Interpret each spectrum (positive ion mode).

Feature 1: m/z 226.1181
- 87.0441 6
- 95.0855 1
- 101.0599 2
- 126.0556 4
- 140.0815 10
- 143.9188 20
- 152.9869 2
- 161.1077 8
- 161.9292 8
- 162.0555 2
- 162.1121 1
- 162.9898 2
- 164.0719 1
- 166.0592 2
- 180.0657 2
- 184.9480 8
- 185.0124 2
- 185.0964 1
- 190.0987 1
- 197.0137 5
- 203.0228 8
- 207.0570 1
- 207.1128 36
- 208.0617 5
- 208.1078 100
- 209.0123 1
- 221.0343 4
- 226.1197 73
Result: Mass differences fit H2O to 208.1078. Best ion formula, uncertain: C10H16N3O3+. Observed at 156 s.

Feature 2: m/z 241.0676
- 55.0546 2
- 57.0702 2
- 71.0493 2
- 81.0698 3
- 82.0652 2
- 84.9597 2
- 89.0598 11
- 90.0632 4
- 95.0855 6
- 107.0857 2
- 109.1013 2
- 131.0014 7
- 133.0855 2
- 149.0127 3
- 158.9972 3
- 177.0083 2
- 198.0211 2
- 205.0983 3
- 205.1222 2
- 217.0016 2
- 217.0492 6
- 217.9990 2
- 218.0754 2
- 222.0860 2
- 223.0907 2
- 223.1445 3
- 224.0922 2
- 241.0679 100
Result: Small ions: 89.0598 C4H9O2+, 81.0698 C6H9+, 71.0493 C4H7O+, 57.0702 C4H9+, 55.0546 C4H7+. Possible markers: 89.0598 (polyethylene glycol unit). Observed at 156 s.

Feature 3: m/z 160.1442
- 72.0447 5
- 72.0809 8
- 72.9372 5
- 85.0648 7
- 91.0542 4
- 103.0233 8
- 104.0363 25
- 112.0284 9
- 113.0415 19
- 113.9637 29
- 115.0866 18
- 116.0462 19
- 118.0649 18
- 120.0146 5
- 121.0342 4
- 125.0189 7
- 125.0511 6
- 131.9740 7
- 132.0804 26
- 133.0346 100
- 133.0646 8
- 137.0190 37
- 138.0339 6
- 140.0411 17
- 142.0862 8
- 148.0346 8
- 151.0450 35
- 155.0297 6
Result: Mass differences fit C2H7N to 115.0866. Small ions: 115.0866 C5H11N2O+, 85.0648 C5H9O+, 72.0809 C4H10N+. Observed at 160 s.

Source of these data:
Sample origin: Ceratotherium simum
Acquired on: Q Exactive
Sample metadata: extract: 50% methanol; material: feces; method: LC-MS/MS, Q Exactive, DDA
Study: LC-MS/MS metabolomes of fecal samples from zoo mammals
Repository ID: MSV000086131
